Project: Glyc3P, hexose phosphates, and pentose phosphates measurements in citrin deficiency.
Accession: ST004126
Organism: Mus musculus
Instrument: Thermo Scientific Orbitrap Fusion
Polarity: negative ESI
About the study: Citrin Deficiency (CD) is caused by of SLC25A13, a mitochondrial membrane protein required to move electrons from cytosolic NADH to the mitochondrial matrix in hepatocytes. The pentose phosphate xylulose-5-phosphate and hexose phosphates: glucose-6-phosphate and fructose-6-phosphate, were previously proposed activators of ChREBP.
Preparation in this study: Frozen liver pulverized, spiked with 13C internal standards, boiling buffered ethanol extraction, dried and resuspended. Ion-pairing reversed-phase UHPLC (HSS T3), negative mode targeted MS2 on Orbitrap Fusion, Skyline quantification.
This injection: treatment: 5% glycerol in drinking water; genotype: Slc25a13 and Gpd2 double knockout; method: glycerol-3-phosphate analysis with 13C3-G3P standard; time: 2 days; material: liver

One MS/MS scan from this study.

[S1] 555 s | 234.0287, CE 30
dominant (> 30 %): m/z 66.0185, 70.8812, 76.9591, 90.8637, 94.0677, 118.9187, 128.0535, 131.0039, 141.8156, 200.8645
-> Likely inorganic or metal-containing ion. Estimated probability 0.65.
